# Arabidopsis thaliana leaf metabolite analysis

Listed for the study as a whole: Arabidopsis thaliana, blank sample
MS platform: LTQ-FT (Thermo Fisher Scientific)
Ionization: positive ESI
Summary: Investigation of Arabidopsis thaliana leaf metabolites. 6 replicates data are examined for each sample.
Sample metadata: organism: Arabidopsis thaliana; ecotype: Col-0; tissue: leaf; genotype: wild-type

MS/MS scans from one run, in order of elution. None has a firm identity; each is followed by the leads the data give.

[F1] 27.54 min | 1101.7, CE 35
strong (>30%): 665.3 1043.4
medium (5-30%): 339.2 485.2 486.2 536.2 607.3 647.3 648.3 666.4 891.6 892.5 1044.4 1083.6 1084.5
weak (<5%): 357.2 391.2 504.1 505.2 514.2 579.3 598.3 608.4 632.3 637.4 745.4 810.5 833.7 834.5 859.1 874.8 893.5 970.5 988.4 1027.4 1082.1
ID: [M+H]+ of C60H92N8O11; a weak lead is Aureobasidin A, CCC(C)C1NC(=O)C2CCCN2C(=O)C(Cc2ccccc2)N(C)C(=O)C(Cc2ccccc2)NC(=O)C(C(C)C)N(C)C(=O)C(C(C)CC)OC(=O)C(C(C)(C)O)N(C)C(=O)C(CC(C)C)NC(=O)C(C(C)C)N(C)C1=O or something close to it. Estimated probability 0.56.
Candidates for C60H92N8O11 [M+H]+, with the chance of each: 56% Aureobasidin A, CCC(C)C1NC(=O)C2CCCN2C(=O)C(Cc2ccccc2)N(C)C(=O)C(Cc2ccccc2)NC(=O)C(C(C)C)N(C)C(=O)C(C(C)CC)OC(=O)C(C(C)(C)O)N(C)C(=O)C(CC(C)C)NC(=O)C(C(C)C)N(C)C1=O | 44% not listed

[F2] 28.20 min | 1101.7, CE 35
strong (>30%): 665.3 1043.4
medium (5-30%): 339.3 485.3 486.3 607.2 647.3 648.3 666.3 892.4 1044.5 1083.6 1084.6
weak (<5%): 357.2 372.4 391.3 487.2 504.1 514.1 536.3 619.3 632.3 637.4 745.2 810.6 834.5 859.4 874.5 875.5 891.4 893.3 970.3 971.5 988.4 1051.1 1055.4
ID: [M+H]+ of C60H92N8O11; a weak lead is Aureobasidin A, CCC(C)C1NC(=O)C2CCCN2C(=O)C(Cc2ccccc2)N(C)C(=O)C(Cc2ccccc2)NC(=O)C(C(C)C)N(C)C(=O)C(C(C)CC)OC(=O)C(C(C)(C)O)N(C)C(=O)C(CC(C)C)NC(=O)C(C(C)C)N(C)C1=O or something close to it. This scan alone may not settle the call. Estimated probability 0.52.
Candidates for C60H92N8O11 [M+H]+, with the chance of each: 52% Aureobasidin A, CCC(C)C1NC(=O)C2CCCN2C(=O)C(Cc2ccccc2)N(C)C(=O)C(Cc2ccccc2)NC(=O)C(C(C)C)N(C)C(=O)C(C(C)CC)OC(=O)C(C(C)(C)O)N(C)C(=O)C(CC(C)C)NC(=O)C(C(C)C)N(C)C1=O | 5% CCC(C)C1OC(=O)C(C(C)(C)O)N(C)C(=O)C(CC(C)C)NC(=O)C(C(C)C)N(C)C(=O)C(CC(C)C)NC(=O)C2CCCN2C(=O)C(Cc2ccccc2)N(C)C(=O)C(Cc2ccccc2)NC(=O)C(C(C)C)N(C)C1=O | 43% not listed

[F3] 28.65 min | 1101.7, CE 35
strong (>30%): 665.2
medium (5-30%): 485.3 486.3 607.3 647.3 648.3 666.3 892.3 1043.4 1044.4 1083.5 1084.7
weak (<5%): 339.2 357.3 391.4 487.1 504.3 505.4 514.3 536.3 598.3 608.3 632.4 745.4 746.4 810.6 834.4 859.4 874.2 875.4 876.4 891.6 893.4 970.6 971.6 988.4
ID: [M+H]+ of C60H92N8O11; a weak lead is Aureobasidin A, CCC(C)C1NC(=O)C2CCCN2C(=O)C(Cc2ccccc2)N(C)C(=O)C(Cc2ccccc2)NC(=O)C(C(C)C)N(C)C(=O)C(C(C)CC)OC(=O)C(C(C)(C)O)N(C)C(=O)C(CC(C)C)NC(=O)C(C(C)C)N(C)C1=O or something close to it. This scan alone may not settle the call. Estimated probability 0.52.
Candidates for C60H92N8O11 [M+H]+, with the chance of each: 52% Aureobasidin A, CCC(C)C1NC(=O)C2CCCN2C(=O)C(Cc2ccccc2)N(C)C(=O)C(Cc2ccccc2)NC(=O)C(C(C)C)N(C)C(=O)C(C(C)CC)OC(=O)C(C(C)(C)O)N(C)C(=O)C(CC(C)C)NC(=O)C(C(C)C)N(C)C1=O | 6% CCC(C)C1OC(=O)C(C(C)(C)O)N(C)C(=O)C(CC(C)C)NC(=O)C(C(C)C)N(C)C(=O)C(CC(C)C)NC(=O)C2CCCN2C(=O)C(Cc2ccccc2)N(C)C(=O)C(Cc2ccccc2)NC(=O)C(C(C)C)N(C)C1=O | 42% not listed

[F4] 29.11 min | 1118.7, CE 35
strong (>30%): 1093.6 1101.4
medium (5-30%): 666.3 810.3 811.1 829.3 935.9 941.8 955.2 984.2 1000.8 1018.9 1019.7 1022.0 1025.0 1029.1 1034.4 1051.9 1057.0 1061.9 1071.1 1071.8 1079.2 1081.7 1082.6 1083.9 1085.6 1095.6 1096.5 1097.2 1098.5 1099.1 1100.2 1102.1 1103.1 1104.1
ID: Tentative composition C60H96N9O11+. This ion alone may not settle the call.

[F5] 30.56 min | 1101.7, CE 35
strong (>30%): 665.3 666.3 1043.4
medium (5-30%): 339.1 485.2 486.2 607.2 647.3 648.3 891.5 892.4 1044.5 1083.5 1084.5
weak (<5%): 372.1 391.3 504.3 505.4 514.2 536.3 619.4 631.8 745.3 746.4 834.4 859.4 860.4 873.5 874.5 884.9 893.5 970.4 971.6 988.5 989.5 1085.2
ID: [M+H]+ of C60H92N8O11; a weak lead is Aureobasidin A, CCC(C)C1NC(=O)C2CCCN2C(=O)C(Cc2ccccc2)N(C)C(=O)C(Cc2ccccc2)NC(=O)C(C(C)C)N(C)C(=O)C(C(C)CC)OC(=O)C(C(C)(C)O)N(C)C(=O)C(CC(C)C)NC(=O)C(C(C)C)N(C)C1=O or something close to it. This scan alone may not settle the call. Estimated probability 0.57.
Candidates for C60H92N8O11 [M+H]+, with the chance of each: 57% Aureobasidin A, CCC(C)C1NC(=O)C2CCCN2C(=O)C(Cc2ccccc2)N(C)C(=O)C(Cc2ccccc2)NC(=O)C(C(C)C)N(C)C(=O)C(C(C)CC)OC(=O)C(C(C)(C)O)N(C)C(=O)C(CC(C)C)NC(=O)C(C(C)C)N(C)C1=O | 3% CCC(C)C1OC(=O)C(C(C)(C)O)N(C)C(=O)C(CC(C)C)NC(=O)C(C(C)C)N(C)C(=O)C(CC(C)C)NC(=O)C2CCCN2C(=O)C(Cc2ccccc2)N(C)C(=O)C(Cc2ccccc2)NC(=O)C(C(C)C)N(C)C1=O | 40% not listed

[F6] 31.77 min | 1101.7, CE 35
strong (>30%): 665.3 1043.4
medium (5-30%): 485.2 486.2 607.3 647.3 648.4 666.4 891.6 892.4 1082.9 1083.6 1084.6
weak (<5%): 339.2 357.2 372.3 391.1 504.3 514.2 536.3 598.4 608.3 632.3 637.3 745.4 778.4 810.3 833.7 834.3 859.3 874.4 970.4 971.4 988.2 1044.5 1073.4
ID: [M+H]+ of C60H92N8O11; a weak lead is Aureobasidin A, CCC(C)C1NC(=O)C2CCCN2C(=O)C(Cc2ccccc2)N(C)C(=O)C(Cc2ccccc2)NC(=O)C(C(C)C)N(C)C(=O)C(C(C)CC)OC(=O)C(C(C)(C)O)N(C)C(=O)C(CC(C)C)NC(=O)C(C(C)C)N(C)C1=O or something close to it. This scan alone may not settle the call. Estimated probability 0.52.
Candidates for C60H92N8O11 [M+H]+, with the chance of each: 52% Aureobasidin A, CCC(C)C1NC(=O)C2CCCN2C(=O)C(Cc2ccccc2)N(C)C(=O)C(Cc2ccccc2)NC(=O)C(C(C)C)N(C)C(=O)C(C(C)CC)OC(=O)C(C(C)(C)O)N(C)C(=O)C(CC(C)C)NC(=O)C(C(C)C)N(C)C1=O | 3% CCC(C)C1OC(=O)C(C(C)(C)O)N(C)C(=O)C(CC(C)C)NC(=O)C(C(C)C)N(C)C(=O)C(CC(C)C)NC(=O)C2CCCN2C(=O)C(Cc2ccccc2)N(C)C(=O)C(Cc2ccccc2)NC(=O)C(C(C)C)N(C)C1=O | 45% not listed

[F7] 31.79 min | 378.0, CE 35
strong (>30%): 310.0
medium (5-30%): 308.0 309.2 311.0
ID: Likely inorganic or metal-containing ion. This scan alone may not settle the call. Estimated probability 0.78.

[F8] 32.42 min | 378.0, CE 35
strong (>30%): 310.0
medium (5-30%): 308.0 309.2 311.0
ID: Likely inorganic or metal-containing ion. This scan alone may not settle the call. Estimated probability 0.78.

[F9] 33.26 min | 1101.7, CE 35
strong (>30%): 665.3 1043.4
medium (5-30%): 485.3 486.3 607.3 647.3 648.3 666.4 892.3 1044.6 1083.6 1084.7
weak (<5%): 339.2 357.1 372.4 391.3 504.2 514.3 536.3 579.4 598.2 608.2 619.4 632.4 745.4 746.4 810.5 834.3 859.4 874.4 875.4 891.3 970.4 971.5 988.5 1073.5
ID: [M+H]+ of C60H92N8O11; a weak lead is Aureobasidin A, CCC(C)C1NC(=O)C2CCCN2C(=O)C(Cc2ccccc2)N(C)C(=O)C(Cc2ccccc2)NC(=O)C(C(C)C)N(C)C(=O)C(C(C)CC)OC(=O)C(C(C)(C)O)N(C)C(=O)C(CC(C)C)NC(=O)C(C(C)C)N(C)C1=O or something close to it. Estimated probability 0.56.
Candidates for C60H92N8O11 [M+H]+, with the chance of each: 56% Aureobasidin A, CCC(C)C1NC(=O)C2CCCN2C(=O)C(Cc2ccccc2)N(C)C(=O)C(Cc2ccccc2)NC(=O)C(C(C)C)N(C)C(=O)C(C(C)CC)OC(=O)C(C(C)(C)O)N(C)C(=O)C(CC(C)C)NC(=O)C(C(C)C)N(C)C1=O | 44% not listed

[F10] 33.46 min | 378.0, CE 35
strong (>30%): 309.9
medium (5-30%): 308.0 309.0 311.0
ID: Likely inorganic or metal-containing ion. This scan alone may not settle the call. Estimated probability 0.78.

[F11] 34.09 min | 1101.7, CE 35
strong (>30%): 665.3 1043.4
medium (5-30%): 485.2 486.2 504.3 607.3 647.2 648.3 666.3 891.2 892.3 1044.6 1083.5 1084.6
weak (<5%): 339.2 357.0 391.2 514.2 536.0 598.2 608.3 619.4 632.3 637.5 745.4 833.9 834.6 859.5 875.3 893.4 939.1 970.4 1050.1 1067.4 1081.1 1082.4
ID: [M+H]+ of C60H92N8O11; a weak lead is Aureobasidin A, CCC(C)C1NC(=O)C2CCCN2C(=O)C(Cc2ccccc2)N(C)C(=O)C(Cc2ccccc2)NC(=O)C(C(C)C)N(C)C(=O)C(C(C)CC)OC(=O)C(C(C)(C)O)N(C)C(=O)C(CC(C)C)NC(=O)C(C(C)C)N(C)C1=O or something close to it. Estimated probability 0.56.

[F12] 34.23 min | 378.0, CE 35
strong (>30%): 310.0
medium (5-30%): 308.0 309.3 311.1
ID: Likely inorganic or metal-containing ion. This scan alone may not settle the call. Estimated probability 0.78.

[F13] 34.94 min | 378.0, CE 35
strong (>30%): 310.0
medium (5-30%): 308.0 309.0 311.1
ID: Likely inorganic or metal-containing ion. This scan alone may not settle the call. Estimated probability 0.78.

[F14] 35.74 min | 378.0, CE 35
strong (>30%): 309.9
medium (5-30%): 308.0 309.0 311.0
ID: Likely inorganic or metal-containing ion. This scan alone may not settle the call. Estimated probability 0.78.

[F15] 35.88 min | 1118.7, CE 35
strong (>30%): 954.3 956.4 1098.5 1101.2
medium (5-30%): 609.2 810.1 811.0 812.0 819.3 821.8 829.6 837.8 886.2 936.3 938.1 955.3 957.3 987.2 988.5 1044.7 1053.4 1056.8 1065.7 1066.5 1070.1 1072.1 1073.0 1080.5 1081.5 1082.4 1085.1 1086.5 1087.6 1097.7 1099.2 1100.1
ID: Tentative composition C60H96N9O11+. This ion alone may not settle the call. The spectrum may be mixed.
